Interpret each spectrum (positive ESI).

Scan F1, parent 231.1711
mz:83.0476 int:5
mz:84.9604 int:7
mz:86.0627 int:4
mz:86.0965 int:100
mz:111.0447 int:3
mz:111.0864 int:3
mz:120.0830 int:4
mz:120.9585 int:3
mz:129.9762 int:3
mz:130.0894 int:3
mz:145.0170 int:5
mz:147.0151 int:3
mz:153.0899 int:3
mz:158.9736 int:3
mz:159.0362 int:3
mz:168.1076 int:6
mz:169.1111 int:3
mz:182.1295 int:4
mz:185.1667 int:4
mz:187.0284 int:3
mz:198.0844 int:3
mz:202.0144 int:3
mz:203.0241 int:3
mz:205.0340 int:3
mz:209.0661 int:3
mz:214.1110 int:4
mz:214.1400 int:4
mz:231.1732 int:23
Likely formula C11H22N2O3 ([M+H]+, ion C11H23N2O3+). Class: Carboxylic acids and derivatives. (p = 0.82). RT = 2.4 min.
Peak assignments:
  86.0965: C5H12N+
  231.1732: C11H23N2O3+ precursor

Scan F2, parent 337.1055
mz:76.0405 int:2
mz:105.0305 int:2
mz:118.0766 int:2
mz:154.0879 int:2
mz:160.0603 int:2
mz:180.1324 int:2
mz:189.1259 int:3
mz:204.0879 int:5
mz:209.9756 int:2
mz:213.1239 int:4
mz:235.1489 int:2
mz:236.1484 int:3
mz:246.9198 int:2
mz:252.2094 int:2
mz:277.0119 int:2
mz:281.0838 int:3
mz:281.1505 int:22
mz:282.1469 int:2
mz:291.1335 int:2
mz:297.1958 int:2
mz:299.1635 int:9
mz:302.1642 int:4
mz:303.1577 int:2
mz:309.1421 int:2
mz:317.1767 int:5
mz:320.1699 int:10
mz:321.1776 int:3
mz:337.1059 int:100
The ion is C18H18NaO5+. This ion alone may not settle the call. RT = 2.3 min

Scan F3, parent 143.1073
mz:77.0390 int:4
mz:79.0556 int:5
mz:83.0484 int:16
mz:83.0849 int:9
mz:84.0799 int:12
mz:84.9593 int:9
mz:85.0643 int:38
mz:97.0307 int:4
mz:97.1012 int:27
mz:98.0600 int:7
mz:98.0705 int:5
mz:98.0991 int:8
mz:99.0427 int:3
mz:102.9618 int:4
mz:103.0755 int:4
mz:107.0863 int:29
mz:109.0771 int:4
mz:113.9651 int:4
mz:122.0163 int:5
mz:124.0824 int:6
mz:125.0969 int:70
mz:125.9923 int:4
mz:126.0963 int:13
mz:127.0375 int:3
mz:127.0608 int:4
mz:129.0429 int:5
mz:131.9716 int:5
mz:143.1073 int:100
Precursor loses H2O to 125.0969, 2 H2O to 107.0863, CH2O2 to 97.1012, C2H4O2 to 83.0849. Fragments with one fitting formula: 125.0969 C8H13O+, 103.0755 C5H11O2+, 97.1012 C7H13+, 83.0849 C6H11+. No confident formula. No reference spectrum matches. RT = 2.6 min

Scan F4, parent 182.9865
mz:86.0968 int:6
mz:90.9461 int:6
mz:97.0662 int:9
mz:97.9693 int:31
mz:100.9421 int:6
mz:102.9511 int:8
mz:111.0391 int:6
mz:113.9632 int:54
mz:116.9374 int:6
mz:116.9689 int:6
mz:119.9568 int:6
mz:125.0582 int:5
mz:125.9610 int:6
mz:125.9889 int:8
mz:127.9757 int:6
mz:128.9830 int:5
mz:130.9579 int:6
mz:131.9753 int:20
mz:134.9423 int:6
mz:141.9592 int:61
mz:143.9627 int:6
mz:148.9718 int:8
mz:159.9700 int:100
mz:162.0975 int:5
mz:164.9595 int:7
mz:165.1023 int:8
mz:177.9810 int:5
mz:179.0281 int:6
Likely inorganic or metal-containing ion. (p = 0.65). RT = 2.3 min

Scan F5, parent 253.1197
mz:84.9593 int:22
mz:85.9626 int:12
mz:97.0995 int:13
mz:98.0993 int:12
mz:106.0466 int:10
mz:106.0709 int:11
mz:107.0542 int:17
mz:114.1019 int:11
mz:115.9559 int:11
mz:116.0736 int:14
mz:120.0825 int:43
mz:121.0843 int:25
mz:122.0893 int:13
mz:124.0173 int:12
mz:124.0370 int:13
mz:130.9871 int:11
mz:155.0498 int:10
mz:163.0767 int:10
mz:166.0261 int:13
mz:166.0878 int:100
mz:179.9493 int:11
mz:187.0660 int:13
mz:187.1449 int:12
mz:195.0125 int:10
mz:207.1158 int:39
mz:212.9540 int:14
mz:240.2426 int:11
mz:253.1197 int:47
Best ion formula, uncertain: C12H17N2O4+. A better scan would help confirm this. Much of the strong signal is not assigned to this ion. RT = 2.2 min

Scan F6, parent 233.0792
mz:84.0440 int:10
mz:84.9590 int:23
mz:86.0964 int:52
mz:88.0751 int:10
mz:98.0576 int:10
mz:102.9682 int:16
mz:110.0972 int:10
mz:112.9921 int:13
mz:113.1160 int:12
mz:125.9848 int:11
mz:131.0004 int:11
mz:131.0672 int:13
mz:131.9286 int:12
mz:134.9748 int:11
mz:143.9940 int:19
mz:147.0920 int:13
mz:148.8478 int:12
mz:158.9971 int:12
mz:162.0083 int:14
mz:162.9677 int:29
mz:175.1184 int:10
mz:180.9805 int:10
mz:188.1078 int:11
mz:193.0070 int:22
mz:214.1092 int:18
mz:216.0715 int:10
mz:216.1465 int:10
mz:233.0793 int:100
Fragments with one fitting formula: 88.0751 C4H10NO+, 86.0964 C5H12N+, 84.0440 C4H6NO+. Possible markers: 86.0964 (leucine or isoleucine immonium), 84.0440 (glutamate or glutamine fragment). No confident formula. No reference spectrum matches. RT = 2.4 min

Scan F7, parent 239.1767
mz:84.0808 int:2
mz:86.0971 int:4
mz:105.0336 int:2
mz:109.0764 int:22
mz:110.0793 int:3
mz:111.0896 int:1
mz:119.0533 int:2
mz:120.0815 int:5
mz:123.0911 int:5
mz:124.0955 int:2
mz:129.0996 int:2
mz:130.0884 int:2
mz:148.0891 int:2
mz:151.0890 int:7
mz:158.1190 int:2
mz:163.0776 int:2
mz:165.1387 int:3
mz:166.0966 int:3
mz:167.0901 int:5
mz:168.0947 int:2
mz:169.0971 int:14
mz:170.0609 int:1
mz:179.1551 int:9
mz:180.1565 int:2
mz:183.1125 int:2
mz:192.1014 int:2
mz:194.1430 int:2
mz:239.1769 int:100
Best ion formula, uncertain: C13H23N2O2+. (p = 0.60). RT = 2.5 min.
Peak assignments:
  84.0808: C5H10N+
  86.0971: C5H12N+
  105.0336: C7H5O+
  109.0764: C6H9N2+
  120.0815: C8H10N+
  123.0911: C7H11N2+
  165.1387: C10H17N2+ (C3H6O2 lost)
  169.0971: C8H13N2O2+ (C5H10 lost)
  179.1551: C11H19N2+ (C2H4O2 lost)
  183.1125: C9H15N2O2+ (C4H8 lost)
  239.1769: C13H23N2O2+ precursor

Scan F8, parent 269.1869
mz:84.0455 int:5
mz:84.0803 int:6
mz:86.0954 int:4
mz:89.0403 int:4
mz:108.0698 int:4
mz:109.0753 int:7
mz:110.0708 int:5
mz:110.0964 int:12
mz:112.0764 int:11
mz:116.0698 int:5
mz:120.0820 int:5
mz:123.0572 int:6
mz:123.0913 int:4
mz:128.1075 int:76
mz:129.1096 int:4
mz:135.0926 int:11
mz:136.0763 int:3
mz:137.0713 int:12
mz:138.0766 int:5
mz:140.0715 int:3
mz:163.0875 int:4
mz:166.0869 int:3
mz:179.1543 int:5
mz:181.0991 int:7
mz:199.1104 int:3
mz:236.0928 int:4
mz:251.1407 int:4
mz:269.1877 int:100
Best ion formula, uncertain: C14H25N2O3+. This ion alone may not settle the call. (p = 0.73). RT = 2.5 min.
Peak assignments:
  84.0455: C4H6NO+
  84.0803: C5H10N+
  109.0753: C6H9N2+
  110.0964: C7H12N+
  112.0764: C6H10NO+
  120.0820: C8H10N+
  123.0913: C7H11N2+
  128.1075: C7H14NO+
  135.0926: C8H11N2+
  136.0763: C8H10NO+
  137.0713: C7H9N2O+
  140.0715: C7H10NO2+
  166.0869: C9H12NO2+
  179.1543: C11H19N2+ (C3H6O3 lost)
  269.1877: C14H25N2O3+ precursor

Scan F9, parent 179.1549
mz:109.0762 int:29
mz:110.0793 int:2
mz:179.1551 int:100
The ion is C11H19N2+. (p = 1.00). RT = 2.6 min.
Peak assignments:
  109.0762: C6H9N2+ (C5H10 lost)
  179.1551: C11H19N2+ precursor

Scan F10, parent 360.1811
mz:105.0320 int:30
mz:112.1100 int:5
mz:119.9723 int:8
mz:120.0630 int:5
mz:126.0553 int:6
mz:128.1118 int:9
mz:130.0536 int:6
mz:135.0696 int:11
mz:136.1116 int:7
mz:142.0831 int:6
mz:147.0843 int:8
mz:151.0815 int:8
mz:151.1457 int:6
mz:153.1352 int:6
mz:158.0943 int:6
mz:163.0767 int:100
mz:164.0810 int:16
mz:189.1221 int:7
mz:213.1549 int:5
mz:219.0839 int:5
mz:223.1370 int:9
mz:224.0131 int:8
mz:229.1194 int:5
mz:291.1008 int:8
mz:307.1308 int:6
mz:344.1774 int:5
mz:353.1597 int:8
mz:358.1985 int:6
Best ion formula, uncertain: C20H26NO5+. RT = 2.1 min

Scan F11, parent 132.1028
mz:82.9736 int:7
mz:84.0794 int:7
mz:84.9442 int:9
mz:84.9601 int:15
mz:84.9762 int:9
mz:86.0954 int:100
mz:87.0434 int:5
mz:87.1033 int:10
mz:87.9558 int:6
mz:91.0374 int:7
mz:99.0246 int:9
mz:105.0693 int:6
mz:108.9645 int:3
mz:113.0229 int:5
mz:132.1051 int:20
The ion is C6H14NO2+. A better scan would help confirm this. RT = 2.3 min

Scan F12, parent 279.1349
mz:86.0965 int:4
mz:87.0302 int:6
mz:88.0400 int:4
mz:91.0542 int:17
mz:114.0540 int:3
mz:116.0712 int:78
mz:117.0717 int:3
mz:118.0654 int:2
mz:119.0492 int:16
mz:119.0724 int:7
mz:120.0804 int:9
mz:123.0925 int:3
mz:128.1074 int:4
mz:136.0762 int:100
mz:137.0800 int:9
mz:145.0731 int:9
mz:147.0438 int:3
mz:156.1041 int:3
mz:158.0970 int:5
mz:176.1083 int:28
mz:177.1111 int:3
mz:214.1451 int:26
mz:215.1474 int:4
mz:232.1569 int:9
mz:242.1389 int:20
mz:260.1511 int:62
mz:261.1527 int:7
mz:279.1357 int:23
Tentatively tyrosyl-proline, NC(Cc1ccc(O)cc1)C(=O)N1CCCC1C(=O)O or a related isomer (C14H18N2O4, [M+H]+). Class: Carboxylic acids and derivatives. (p = 0.57). RT = 2.5 min.
Peak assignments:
  86.0965: C5H12N+
  88.0400: C3H6NO2+
  91.0542: C7H7+
  116.0712: C5H10NO2+
  119.0492: C8H7O+
  120.0804: C8H10N+
  128.1074: C7H14NO+
  136.0762: C8H10NO+
  158.0970: C11H12N+
  176.1083: C11H14NO+
  279.1357: C14H19N2O4+ precursor
Structure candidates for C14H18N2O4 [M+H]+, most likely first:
  tyrosyl-proline, NC(Cc1ccc(O)cc1)C(=O)N1CCCC1C(=O)O (0.57)
  other (0.43)

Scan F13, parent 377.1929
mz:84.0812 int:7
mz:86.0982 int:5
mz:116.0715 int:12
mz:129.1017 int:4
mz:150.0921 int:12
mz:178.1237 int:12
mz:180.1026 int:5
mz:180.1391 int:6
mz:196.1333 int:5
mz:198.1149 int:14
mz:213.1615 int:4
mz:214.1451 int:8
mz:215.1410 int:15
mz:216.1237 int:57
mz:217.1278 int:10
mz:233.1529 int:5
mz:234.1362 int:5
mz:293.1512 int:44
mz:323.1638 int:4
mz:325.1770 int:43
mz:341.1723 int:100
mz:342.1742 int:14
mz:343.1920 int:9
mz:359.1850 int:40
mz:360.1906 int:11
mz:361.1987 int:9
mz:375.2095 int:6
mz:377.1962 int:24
Likely formula C16H28N2O8 ([M+H]+, ion C16H29N2O8+). (p = 0.80). RT = 2.5 min.
Peak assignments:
  84.0812: C5H10N+
  116.0715: C5H10NO2+
  129.1017: C6H13N2O+
  150.0921: C9H12NO+
  178.1237: C11H16NO+
  180.1026: C10H14NO2+
  180.1391: C11H18NO+
  196.1333: C11H18NO2+
  198.1149: C13H14N2+•
  214.1451: C11H20NO3+
  216.1237: C10H18NO4+
  293.1512: C15H21N2O4+ (CH8O4 lost)
  341.1723: C16H25N2O6+ (2 H2O lost)
  377.1962: C16H29N2O8+ precursor

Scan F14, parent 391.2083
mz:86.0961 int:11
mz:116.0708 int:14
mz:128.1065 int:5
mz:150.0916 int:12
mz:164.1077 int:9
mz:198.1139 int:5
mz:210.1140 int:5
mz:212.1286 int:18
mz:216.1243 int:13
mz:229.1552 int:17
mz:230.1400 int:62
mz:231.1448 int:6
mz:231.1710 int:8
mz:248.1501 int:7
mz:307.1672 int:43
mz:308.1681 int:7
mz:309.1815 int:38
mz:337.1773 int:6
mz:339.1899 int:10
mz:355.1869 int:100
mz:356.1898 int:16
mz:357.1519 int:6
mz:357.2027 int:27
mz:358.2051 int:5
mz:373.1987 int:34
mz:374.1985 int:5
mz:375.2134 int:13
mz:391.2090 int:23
Likely formula C17H30N2O8 ([M+H]+, ion C17H31N2O8+). Class: Carboxylic acids and derivatives. (p = 0.80). RT = 2.6 min.
Peak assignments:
  86.0961: C5H12N+
  116.0708: C5H10NO2+
  128.1065: C7H14NO+
  150.0916: C9H12NO+
  164.1077: C10H14NO+
  198.1139: C10H16NO3+
  210.1140: C11H16NO3+
  212.1286: C11H18NO3+
  216.1243: C10H18NO4+
  229.1552: C11H21N2O3+
  230.1400: C11H20NO4+
  231.1710: C11H23N2O3+
  248.1501: C11H22NO5+
  307.1672: C16H23N2O4+ (CH8O4 lost)
  309.1815: C16H25N2O4+ (CH6O4 lost)
  337.1773: C17H25N2O5+ (3 H2O lost)
  355.1869: C17H27N2O6+ (2 H2O lost)
  373.1987: C17H29N2O7+ (H2O lost)
  391.2090: C17H31N2O8+ precursor

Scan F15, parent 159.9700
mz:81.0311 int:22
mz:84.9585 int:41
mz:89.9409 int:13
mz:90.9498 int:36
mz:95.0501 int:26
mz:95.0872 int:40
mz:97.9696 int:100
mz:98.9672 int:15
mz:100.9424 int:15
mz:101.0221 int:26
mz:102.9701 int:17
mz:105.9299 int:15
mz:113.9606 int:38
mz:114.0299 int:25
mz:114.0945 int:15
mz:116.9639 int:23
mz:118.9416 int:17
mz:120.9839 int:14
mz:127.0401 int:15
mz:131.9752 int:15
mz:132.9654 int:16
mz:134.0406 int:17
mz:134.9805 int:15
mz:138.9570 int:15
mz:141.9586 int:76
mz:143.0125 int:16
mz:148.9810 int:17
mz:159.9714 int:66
Best ion formula, uncertain: C4H2NO4S+. A better scan would help confirm this. Much of the strong signal is not assigned to this ion. RT = 2.3 min

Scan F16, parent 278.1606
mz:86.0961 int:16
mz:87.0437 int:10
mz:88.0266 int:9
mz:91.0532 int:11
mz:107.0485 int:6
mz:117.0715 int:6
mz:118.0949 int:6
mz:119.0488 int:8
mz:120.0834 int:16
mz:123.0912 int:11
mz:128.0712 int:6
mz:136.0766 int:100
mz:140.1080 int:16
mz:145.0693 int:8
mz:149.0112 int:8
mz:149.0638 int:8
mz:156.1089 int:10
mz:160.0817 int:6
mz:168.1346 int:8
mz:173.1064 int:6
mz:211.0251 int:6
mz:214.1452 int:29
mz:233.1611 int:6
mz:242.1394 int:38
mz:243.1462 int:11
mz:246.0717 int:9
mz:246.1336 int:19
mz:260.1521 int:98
Best ion formula, uncertain: C12H24NO6+. (p = 0.57). RT = 2.4 min.
Peak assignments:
  86.0961: C5H12N+
  87.0437: C4H7O2+
  107.0485: C7H7O+
  119.0488: C8H7O+
  128.0712: C6H10NO2+
  136.0766: C8H10NO+
  140.1080: C8H14NO+
  214.1452: C11H20NO3+ (CH2O2 + H2O lost)
  242.1394: C12H20NO4+ (2 H2O lost)
  246.1336: C11H20NO5+ (CH4O lost)
Structure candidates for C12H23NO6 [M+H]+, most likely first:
  O=C(O)CCCCCN1CC(O)C(O)C(O)C1CO (0.15)
  O=COCCCCCN1CC(O)C(O)C(O)C1CO (0.04)
  CC(C)(CNC(=O)C(O)C(C)(C)CO)C(O)C(=O)O (0.03)
  other (0.78)

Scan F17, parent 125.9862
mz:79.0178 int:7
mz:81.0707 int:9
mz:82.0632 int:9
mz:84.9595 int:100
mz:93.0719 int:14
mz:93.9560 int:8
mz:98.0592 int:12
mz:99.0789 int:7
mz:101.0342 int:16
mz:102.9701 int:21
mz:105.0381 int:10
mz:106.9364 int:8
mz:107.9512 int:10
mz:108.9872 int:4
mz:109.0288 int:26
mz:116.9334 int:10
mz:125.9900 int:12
Likely inorganic or metal-containing ion. A better scan would help confirm this. (p = 0.78). RT = 2.2 min

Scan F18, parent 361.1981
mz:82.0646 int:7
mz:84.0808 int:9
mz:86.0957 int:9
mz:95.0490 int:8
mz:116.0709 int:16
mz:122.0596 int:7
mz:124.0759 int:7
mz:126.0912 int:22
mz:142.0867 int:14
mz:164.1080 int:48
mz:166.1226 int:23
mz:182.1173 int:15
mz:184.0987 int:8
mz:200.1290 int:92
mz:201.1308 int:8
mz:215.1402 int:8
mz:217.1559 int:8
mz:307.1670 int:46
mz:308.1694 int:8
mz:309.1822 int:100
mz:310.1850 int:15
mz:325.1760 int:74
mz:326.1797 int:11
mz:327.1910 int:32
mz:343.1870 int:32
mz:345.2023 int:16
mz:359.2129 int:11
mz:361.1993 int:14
Best ion formula, uncertain: C16H29N2O7+. (p = 0.77). RT = 2.6 min.
Peak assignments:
  82.0646: C5H8N+
  84.0808: C5H10N+
  86.0957: C5H12N+
  95.0490: C6H7O+
  116.0709: C5H10NO2+
  122.0596: C7H8NO+
  124.0759: C7H10NO+
  126.0912: C7H12NO+
  142.0867: C7H12NO2+
  164.1080: C10H14NO+
  166.1226: C10H16NO+
  182.1173: C10H16NO2+
  200.1290: C10H18NO3+
  215.1402: C10H19N2O3+
  217.1559: C10H21N2O3+
  307.1670: C16H23N2O4+ (3 H2O lost)
  325.1760: C16H25N2O5+ (2 H2O lost)
  343.1870: C16H27N2O6+ (H2O lost)
  361.1993: C16H29N2O7+ precursor

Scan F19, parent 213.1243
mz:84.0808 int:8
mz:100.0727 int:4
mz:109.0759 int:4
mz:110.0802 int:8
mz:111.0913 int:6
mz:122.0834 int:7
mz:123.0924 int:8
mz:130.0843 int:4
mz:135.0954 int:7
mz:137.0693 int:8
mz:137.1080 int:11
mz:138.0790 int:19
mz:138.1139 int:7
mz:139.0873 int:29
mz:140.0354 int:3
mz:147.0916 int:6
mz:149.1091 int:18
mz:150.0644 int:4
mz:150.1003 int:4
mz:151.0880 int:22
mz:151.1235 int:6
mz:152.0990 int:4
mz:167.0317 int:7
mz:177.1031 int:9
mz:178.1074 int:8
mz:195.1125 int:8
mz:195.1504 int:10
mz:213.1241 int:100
Likely formula C10H16N2O3 ([M+H]+, ion C10H17N2O3+). (p = 0.78). RT = 2.6 min.
Peak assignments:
  84.0808: C5H10N+
  109.0759: C6H9N2+
  111.0913: C6H11N2+
  122.0834: C7H10N2+•
  123.0924: C7H11N2+ (C3H6O3 lost)
  137.1080: C8H13N2+ (C2H4O3 lost)
  138.0790: C7H10N2O+•
  139.0873: C7H11N2O+ (C3H6O2 lost)
  140.0354: C6H6NO3+ (C4H11N lost)
  147.0916: C9H11N2+ (CH6O3 lost)
  151.1235: C9H15N2+ (CH2O3 lost)
  177.1031: C10H13N2O+ (2 H2O lost)
  195.1125: C10H15N2O2+ (H2O lost)
  213.1241: C10H17N2O3+ precursor
Structure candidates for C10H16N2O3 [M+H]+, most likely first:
  CNc1cc(OCC(O)CO)ccc1N (in silico) (0.11)
  CCCc1nc(C(=O)O)c(C(C)(C)O)[nH]1 (0.06)
  other (0.83)

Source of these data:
Organism: Homo sapiens
Acquired on: maXis
Study design: Fecal metabolomics of infants, comparing those who responded to rotavirus vaccine with those who did not. Stool extracts were profiled by untargeted LC-MS/MS alongside blanks and pooled QC samples.
Material: stool
Cesarean delivery: No
Clinical group: rotavirus vaccine responder
Extract: 90% ethanol
Treatment: antibiotic use: <1 month
Study: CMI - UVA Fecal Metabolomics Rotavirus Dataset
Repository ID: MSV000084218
